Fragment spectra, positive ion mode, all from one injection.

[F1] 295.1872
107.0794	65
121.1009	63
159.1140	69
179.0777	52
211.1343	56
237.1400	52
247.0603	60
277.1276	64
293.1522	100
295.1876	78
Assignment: Tentative composition C17H27O4+. This scan alone may not settle the call. Much of the strong signal is not assigned to this ion. Elutes at 3.2 min.

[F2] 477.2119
107.0532	11
233.0790	32	C13H13O4+
237.0859	28
265.1429	30	C15H21O4+
267.1553	44
279.1399	87	C19H19O2+
280.1358	17
297.1487	100	C19H21O3+
298.1454	19
299.1597	19
Assignment: Likely formula C25H32O9 ([M+H]+, ion C25H33O9+). This scan alone may not settle the call. Confidence 0.74. Elutes at 3.3 min.

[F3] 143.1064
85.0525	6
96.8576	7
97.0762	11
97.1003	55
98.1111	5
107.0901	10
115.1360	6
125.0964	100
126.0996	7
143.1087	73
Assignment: Neutral losses: H2O to 125.0964, CH2O2 to 97.1003. Formula candidates: C8H15O2+ (score 0.87, explains 46%). The first would be C8H14O2 as [M+H]+. If C8H15O2+: peaks explained: 125.0964 C8H13O+, 97.1003 C7H13+. Elutes at 3.3 min.

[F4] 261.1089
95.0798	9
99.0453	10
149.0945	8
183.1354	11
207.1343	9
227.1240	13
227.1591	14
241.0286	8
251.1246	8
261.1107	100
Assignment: Tentative composition C13H18NaO4+. This ion alone may not settle the call. Elutes at 3.3 min.

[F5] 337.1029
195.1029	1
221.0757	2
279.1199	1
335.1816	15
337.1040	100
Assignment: Tentative composition C18H18NaO5+. This ion alone may not settle the call. Elutes at 3.4 min.

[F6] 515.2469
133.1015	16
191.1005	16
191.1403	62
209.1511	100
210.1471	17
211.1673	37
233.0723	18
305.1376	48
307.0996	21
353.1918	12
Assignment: Tentative composition C25H39O11+. Much of the strong signal is not assigned to this ion. Elutes at 3.4 min.

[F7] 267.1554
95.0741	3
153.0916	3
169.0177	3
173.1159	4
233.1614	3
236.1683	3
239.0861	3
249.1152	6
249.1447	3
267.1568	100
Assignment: Tentative composition C15H23O4+. This scan alone may not settle the call. Elutes at 3.4 min.

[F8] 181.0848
85.1038	12
104.9836	10
105.0353	100	C7H5O+ loss of C3H8O2
106.0376	8
121.0636	12	C8H9O+ loss of C2H4O2
123.0443	41	C7H7O2+ loss of C3H6O
157.9763	12
163.0742	49	C10H11O2+ loss of H2O
163.1605	8
168.0540	9
Assignment: Likely formula C10H12O3 ([M+H]+, ion C10H13O3+). This scan alone may not settle the call. Confidence 0.92. Elutes at 3.4 min.
Ranked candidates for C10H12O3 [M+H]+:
3-hydroxypropyl benzoate, O=C(OCCCO)c1ccccc1: 38%
2-hydroxypropyl benzoate, CC(O)COC(=O)c1ccccc1: 11%
2-phenyl-1,3-dioxan-2-ol, OC1(c2ccccc2)OCCCO1: 5%
other: 46%

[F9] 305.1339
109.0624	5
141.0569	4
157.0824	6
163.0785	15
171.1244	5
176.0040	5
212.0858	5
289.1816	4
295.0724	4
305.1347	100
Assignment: Tentative composition C15H22NaO5+. This ion alone may not settle the call. Elutes at 3.4 min.

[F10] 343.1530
105.0362	27
161.0973	5	C11H13O+
163.0366	8
163.0748	100	C10H11O2+
164.0822	25
165.0824	5
181.0517	15
279.1560	6
323.1588	5
325.0899	5
Assignment: Tentatively Di(propylene glycol) dibenzoate, CC(COCC(C)OC(=O)c1ccccc1)OC(=O)c1ccccc1 (C20H22O5, [M+H]+). Confidence 0.63. Elutes at 3.4 min.
Ranked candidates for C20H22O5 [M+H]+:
Di(propylene glycol) dibenzoate, CC(COCC(C)OC(=O)c1ccccc1)OC(=O)c1ccccc1: 63%
2-(2-benzoyloxypropoxy)propyl benzoate, CC(COC(=O)c1ccccc1)OCC(C)OC(=O)c1ccccc1: 8%
3-(3-benzoyloxypropoxy)propyl benzoate, O=C(OCCCOCCCOC(=O)c1ccccc1)c1ccccc1: 6%
other: 23%

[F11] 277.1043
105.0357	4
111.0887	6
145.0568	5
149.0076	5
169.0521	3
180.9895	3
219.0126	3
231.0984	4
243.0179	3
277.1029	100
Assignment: Neutral losses: CH2O2 to 231.0984. Elutes at 3.4 min.

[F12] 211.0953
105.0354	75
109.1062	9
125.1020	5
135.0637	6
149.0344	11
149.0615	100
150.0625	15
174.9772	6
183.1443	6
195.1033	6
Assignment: Composition C11H15O4+; not identified further. This scan alone may not settle the call. Elutes at 3.4 min.

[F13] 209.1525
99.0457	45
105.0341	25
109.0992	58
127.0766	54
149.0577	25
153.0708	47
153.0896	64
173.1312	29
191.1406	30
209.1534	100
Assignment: Tentative composition C13H21O2+. Elutes at 3.5 min.

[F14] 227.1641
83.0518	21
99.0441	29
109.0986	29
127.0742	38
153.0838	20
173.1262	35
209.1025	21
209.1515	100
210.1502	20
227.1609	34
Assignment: Tentative composition C13H23O3+. Elutes at 3.5 min.

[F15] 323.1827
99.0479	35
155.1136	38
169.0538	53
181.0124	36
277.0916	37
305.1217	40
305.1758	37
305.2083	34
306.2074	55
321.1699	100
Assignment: Tentative composition C18H27O5+. The call may need more than this one scan. Elutes at 3.5 min.

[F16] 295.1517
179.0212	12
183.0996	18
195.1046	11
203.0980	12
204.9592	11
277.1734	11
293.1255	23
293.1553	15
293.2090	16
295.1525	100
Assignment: Tentative composition C14H24NaO5+. This ion alone may not settle the call. Elutes at 3.5 min.

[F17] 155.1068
91.0569	4
93.0708	13	C7H9+ loss of C2H6O2
95.0858	28	C7H11+ loss of C2H4O2
109.1022	31	C8H13+ loss of CH2O2
113.0580	6
119.0839	10	C9H11+ loss of 2 H2O
127.1148	3
137.0983	18
138.1029	5
155.1066	100	precursor
Assignment: Likely formula C9H14O2 ([M+H]+, ion C9H15O2+). Class: Lactones. This scan alone may not settle the call. Confidence 0.92. Elutes at 3.5 min.
Ranked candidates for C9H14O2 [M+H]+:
Octahydrocoumarin, trans-(-)-, O=C1CCC2CCCCC2O1: 30%
5-pent-1-enyloxolan-2-one, CCCC=CC1CCC(=O)O1: 16%
5-(3-methylbut-1-enyl)oxolan-2-one, CC(C)C=CC1CCC(=O)O1: 4%
5-(2,2-dimethylcyclopropyl)oxolan-2-one, CC1(C)CC1C1CCC(=O)O1: 3%
other: 47%

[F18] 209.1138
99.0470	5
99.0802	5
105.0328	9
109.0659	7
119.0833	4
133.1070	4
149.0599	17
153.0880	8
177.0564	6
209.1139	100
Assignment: Tentative composition C10H18NaO3+. The call may need more than this one scan. Elutes at 3.5 min.

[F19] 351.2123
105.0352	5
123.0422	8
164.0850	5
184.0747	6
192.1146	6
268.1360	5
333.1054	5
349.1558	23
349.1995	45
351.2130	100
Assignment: Tentative composition C18H32NaO5+. This ion alone may not settle the call. Elutes at 3.5 min.

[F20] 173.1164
95.0864	69	C7H11+ loss of C2H6O3
96.0902	10
109.0917	15
113.0618	12
113.0956	100	C7H13O+ loss of C2H4O2
114.1003	7
119.0872	8	C9H11+ loss of 3 H2O
126.9940	6
137.0947	36	C9H13O+ loss of 2 H2O
155.1016	11
Assignment: Likely formula C9H16O3 ([M+H]+, ion C9H17O3+). This scan alone may not settle the call. Confidence 0.86. Elutes at 3.6 min.

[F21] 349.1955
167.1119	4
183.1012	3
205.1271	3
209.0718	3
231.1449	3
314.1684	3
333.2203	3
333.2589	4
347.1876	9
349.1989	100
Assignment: No confident match or formula. Elutes at 3.6 min.

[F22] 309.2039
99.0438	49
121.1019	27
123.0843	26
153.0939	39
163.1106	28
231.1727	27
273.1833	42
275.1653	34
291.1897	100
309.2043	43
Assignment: Tentative composition C18H29O4+. This scan alone may not settle the call. Elutes at 3.6 min.

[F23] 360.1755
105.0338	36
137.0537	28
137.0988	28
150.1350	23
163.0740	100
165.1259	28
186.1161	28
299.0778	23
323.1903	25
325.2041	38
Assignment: Tentative composition C20H26NO5+. This scan alone may not settle the call. Much of the strong signal is not assigned to this ion. Elutes at 3.7 min.

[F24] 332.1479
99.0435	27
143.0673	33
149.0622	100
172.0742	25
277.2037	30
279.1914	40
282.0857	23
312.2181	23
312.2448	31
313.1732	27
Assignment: Composition C18H22NO5+; not identified further. This scan alone may not settle the call. Much of the strong signal is not assigned to this ion. Elutes at 3.7 min.

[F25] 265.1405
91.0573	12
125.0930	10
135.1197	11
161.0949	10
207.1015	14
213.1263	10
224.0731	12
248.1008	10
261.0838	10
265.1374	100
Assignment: No confident match or formula. Elutes at 3.7 min.

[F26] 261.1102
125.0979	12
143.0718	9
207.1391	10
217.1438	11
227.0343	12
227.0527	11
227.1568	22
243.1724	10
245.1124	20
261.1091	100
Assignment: Tentative composition C13H18NaO4+. This ion alone may not settle the call. Elutes at 3.7 min.

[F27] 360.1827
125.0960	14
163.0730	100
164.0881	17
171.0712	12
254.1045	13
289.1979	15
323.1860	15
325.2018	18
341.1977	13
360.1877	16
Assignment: Tentative composition C20H26NO5+. This scan alone may not settle the call. Much of the strong signal is not assigned to this ion. Elutes at 3.7 min.

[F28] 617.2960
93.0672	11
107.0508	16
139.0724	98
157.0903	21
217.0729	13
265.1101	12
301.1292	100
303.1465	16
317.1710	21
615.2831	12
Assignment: Tentative composition C33H45O11+. This scan alone may not settle the call. Elutes at 3.7 min.

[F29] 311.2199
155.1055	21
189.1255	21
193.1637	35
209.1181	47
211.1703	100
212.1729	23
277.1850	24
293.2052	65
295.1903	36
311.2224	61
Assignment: Tentative composition C18H31O4+. Elutes at 3.8 min.

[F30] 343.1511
105.0358	23
143.0705	5	C7H11O3+
163.0359	8
163.0763	100	C10H11O2+
164.0804	15
199.0936	5
217.1125	6
225.0972	6
249.1836	12
323.1752	6
Assignment: Tentatively Di(propylene glycol) dibenzoate, CC(COCC(C)OC(=O)c1ccccc1)OC(=O)c1ccccc1 (C20H22O5, [M+H]+). Confidence 0.54. Elutes at 3.8 min.
Ranked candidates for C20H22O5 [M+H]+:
Di(propylene glycol) dibenzoate, CC(COCC(C)OC(=O)c1ccccc1)OC(=O)c1ccccc1: 54%
2-(2-benzoyloxypropoxy)propyl benzoate, CC(COC(=O)c1ccccc1)OCC(C)OC(=O)c1ccccc1: 7%
3-(3-benzoyloxypropoxy)propyl benzoate, O=C(OCCCOCCCOC(=O)c1ccccc1)c1ccccc1: 4%
other: 35%

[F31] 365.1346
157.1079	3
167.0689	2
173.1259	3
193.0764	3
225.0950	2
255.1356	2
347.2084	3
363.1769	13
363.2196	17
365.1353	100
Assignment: Composition C20H22NaO5+; not identified further. This ion alone may not settle the call. Elutes at 3.8 min.

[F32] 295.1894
99.0437	10	C5H7O2+
121.0892	10
125.0656	15
127.1117	11	C8H15O+
183.1402	16
209.1171	100	C12H17O3+ loss of C5H10O
210.1202	14
277.1735	28
293.1679	20
295.1878	58	precursor
Assignment: Tentative composition C17H27O4+. This scan alone may not settle the call. Confidence 0.79. Elutes at 3.8 min.

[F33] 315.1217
105.0355	13
149.0600	100	C9H9O2+
150.0622	12
209.1182	19
210.1169	6
277.1679	5
295.1887	9
296.2015	6
Assignment: [M+H]+ of C18H18O5; a weak lead is Diethylene glycol dibenzoate, O=C(OCCOCCOC(=O)c1ccccc1)c1ccccc1 or something close to it. Confidence 0.57. Elutes at 3.8 min.
Ranked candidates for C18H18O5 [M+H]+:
Diethylene glycol dibenzoate, O=C(OCCOCCOC(=O)c1ccccc1)c1ccccc1: 43%
other: 57%

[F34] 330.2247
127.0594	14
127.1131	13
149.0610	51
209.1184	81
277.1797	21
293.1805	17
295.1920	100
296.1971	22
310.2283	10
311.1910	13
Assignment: Formula candidates: C17H32NO5+ (score 0.18, explains 57%). Elutes at 3.9 min.

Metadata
Sample origin: Homo sapiens
Instrument: maXis
Preparation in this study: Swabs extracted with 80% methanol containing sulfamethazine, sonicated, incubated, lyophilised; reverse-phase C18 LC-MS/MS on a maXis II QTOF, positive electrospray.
Treatment: decomposition of donor body outdoors
Method: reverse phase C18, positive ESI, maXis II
Clinical group: deceased
Extract: 80% methanol
Material: skin swab
Title: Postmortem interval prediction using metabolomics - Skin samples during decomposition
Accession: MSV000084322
